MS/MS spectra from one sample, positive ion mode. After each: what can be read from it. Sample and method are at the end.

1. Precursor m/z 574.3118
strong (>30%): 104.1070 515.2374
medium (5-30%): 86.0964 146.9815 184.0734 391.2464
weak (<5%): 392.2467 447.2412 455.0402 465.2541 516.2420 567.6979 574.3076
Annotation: A weak lead: LPC 18:2;O2, C26H50NO9P, [M+Na]+. Estimated probability 0.80. It comes off at 4.5 min.
Peaks: 574.3076 = precursor | 515.2374 = C23H41NaO9P+ (loss of C3H9N) | 391.2464 = C21H36NaO5+ | 146.9815 = C2H5NaO4P+ | 104.1070 = C5H14NO+ | 86.0964 = C5H12N+

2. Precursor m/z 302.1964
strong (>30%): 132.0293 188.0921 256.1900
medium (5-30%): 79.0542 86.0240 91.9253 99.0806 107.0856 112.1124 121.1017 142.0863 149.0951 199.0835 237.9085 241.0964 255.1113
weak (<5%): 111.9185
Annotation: Ion C15H28NO5+, likely [M+H]+ of C15H27NO5; structure open. Class: Carboxylic acids and derivatives. A better scan would help confirm this. Estimated probability 0.81. It comes off at 3.6 min.
Peaks: 256.1900 = C14H26NO3+ (loss of CH2O2) | 188.0921 = C8H14NO4+ | 149.0951 = C10H13O+ | 142.0863 = C7H12NO2+ | 132.0293 = C4H6NO4+ | 121.1017 = C9H13+ | 112.1124 = C7H14N+ | 107.0856 = C8H11+ | 99.0806 = C6H11O+ | 86.0240 = C3H4NO2+ | 79.0542 = C6H7+

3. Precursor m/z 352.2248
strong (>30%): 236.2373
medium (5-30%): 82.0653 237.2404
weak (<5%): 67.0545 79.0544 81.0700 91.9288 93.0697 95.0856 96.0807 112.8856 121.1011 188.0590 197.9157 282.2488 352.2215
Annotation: Composition C16H35NO5P+; not identified further. Much of the strong signal is not assigned to this ion. It comes off at 5.0 min.

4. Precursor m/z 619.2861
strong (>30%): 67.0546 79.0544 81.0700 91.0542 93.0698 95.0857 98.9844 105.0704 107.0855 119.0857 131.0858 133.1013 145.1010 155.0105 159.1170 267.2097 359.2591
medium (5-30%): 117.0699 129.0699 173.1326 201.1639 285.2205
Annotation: Probably LPI 20:5, C29H47O12P, as [M+H]+. Estimated probability 0.80. It comes off at 5.6 min.
Peaks: 359.2591 = C23H35O3+ | 285.2205 = C20H29O+ | 201.1639 = C15H21+ | 173.1326 = C13H17+ | 159.1170 = C12H15+ | 155.0105 = C3H8O5P+ | 145.1010 = C11H13+ | 133.1013 = C10H13+ | 131.0858 = C10H11+ | 129.0699 = C10H9+ | 119.0857 = C9H11+ | 117.0699 = C9H9+ | 107.0855 = C8H11+ | 105.0704 = C8H9+ | 98.9844 = H4O4P+ | 95.0857 = C7H11+ | 93.0698 = C7H9+ | 91.0542 = C7H7+ | 81.0700 = C6H9+ | 79.0544 = C6H7+ | 67.0546 = C5H7+

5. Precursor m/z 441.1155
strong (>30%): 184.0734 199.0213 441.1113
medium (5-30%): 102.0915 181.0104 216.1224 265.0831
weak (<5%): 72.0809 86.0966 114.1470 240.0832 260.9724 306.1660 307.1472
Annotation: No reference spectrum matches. No confident formula. Losses from the precursor: C6H8O6 to 265.0831. Small ions: 102.0915 C5H12NO+. It comes off at 3.3 min.

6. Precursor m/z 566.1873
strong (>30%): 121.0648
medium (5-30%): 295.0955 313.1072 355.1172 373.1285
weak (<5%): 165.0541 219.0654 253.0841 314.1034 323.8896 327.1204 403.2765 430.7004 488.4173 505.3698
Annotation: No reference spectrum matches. Ranked ion formulas (unconfirmed): C26H32NO13+ (score 0.82, explains 71%). If right, neutral C26H28O13, [M+NH4]+. Under C26H32NO13+: main product ions: 373.1285 C20H21O7+, 355.1172 C20H19O6+, 313.1072 C18H17O5+, 295.0955 C18H15O4+, 165.0541 C9H9O3+, 121.0648 C8H9O+. It comes off at 3.2 min.

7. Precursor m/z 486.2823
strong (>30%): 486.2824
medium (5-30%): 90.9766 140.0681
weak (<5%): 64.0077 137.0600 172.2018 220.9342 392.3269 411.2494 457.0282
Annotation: Tentative composition C26H41NNaO6+. Estimated probability 0.67. It comes off at 4.2 min.
Peaks: 486.2824 = precursor | 411.2494 = C24H36NaO4+ (loss of C2H5NO2) | 140.0681 = C5H11NNaO2+ | 137.0600 = C8H9O2+

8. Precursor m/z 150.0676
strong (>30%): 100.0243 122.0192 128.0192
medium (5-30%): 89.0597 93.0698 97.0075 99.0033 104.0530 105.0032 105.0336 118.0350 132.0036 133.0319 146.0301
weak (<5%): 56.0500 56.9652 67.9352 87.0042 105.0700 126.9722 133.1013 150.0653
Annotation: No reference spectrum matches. No confident formula. Small ions: 93.0698 C7H9+. It comes off at 3.5 min.

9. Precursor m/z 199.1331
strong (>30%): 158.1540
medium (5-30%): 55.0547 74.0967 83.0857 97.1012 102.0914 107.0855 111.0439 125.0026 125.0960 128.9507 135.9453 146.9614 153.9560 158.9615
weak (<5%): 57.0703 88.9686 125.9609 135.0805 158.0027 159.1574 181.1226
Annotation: Composition C11H19O3+; not identified further. A better scan would help confirm this. Much of the strong signal is not assigned to this ion. It comes off at 4.6 min.

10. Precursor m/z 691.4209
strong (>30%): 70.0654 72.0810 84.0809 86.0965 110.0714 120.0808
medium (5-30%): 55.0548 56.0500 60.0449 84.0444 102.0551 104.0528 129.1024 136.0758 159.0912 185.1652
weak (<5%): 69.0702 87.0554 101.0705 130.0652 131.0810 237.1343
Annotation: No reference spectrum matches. No confident formula. Small ions: 159.0912 C10H11N2+, 136.0758 C8H10NO+, 129.1024 C6H13N2O+, 120.0808 C8H10N+, 110.0714 C5H8N3+, 102.0551 C4H8NO2+, 86.0965 C5H12N+, 84.0809 C5H10N+, 84.0444 C4H6NO+, 72.0810 C4H10N+, 70.0654 C4H8N+, 60.0449 C2H6NO+, 56.0500 C3H6N+, 55.0548 C4H7+. Possible markers: 136.0758 (tyrosine immonium), 120.0808 (phenylalanine immonium), 110.0714 (histidine immonium). It comes off at 4.6 min.

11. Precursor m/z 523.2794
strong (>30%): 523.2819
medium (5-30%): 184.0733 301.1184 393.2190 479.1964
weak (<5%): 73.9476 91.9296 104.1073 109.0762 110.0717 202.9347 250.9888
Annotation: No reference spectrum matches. No confident formula. Small ions: 110.0717 C5H8N3+, 109.0762 C6H9N2+, 104.1073 C5H14NO+. Possible markers: 110.0717 (histidine immonium), 104.1073 (choline). It comes off at 5.5 min.

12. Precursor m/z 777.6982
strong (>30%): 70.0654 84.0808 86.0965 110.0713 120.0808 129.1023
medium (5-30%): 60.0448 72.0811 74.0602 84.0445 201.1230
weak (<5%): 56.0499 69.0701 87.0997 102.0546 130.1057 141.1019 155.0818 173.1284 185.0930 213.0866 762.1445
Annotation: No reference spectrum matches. No confident formula. Small ions: 129.1023 C6H13N2O+, 120.0808 C8H10N+, 110.0713 C5H8N3+, 86.0965 C5H12N+, 84.0808 C5H10N+, 84.0445 C4H6NO+, 74.0602 C3H8NO+, 72.0811 C4H10N+, 70.0654 C4H8N+, 60.0448 C2H6NO+. Possible markers: 120.0808 (phenylalanine immonium), 110.0713 (histidine immonium), 86.0965 (leucine or isoleucine immonium). It comes off at 4.5 min.

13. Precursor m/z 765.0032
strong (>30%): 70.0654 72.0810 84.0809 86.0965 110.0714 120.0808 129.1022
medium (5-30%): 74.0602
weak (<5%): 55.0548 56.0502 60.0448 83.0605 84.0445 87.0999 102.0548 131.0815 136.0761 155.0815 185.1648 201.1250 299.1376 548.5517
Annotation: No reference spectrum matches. No confident formula. Small ions: 129.1022 C6H13N2O+, 120.0808 C8H10N+, 110.0714 C5H8N3+, 86.0965 C5H12N+, 84.0809 C5H10N+, 74.0602 C3H8NO+, 72.0810 C4H10N+, 70.0654 C4H8N+. Possible markers: 120.0808 (phenylalanine immonium), 110.0714 (histidine immonium), 86.0965 (leucine or isoleucine immonium). It comes off at 4.5 min.

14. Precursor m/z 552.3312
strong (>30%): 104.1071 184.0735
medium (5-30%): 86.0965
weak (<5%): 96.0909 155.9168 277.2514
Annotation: A weak lead: LPC 18:2;O2, C26H50NO9P, [M+H]+. Estimated probability 0.91. It comes off at 4.5 min.
Peaks: 184.0735 = C5H15NO4P+ | 104.1071 = C5H14NO+ | 86.0965 = C5H12N+

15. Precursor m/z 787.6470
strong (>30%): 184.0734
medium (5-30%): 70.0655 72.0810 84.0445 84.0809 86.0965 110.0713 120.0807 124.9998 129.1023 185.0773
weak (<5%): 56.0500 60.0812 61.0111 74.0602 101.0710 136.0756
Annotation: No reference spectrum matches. No confident formula. Small ions: 129.1023 C6H13N2O+, 120.0807 C8H10N+, 110.0713 C5H8N3+, 86.0965 C5H12N+, 84.0809 C5H10N+, 84.0445 C4H6NO+, 72.0810 C4H10N+, 70.0655 C4H8N+. Possible markers: 84.0445 (glutamate or glutamine fragment), 70.0655 (proline immonium). It comes off at 5.3 min.
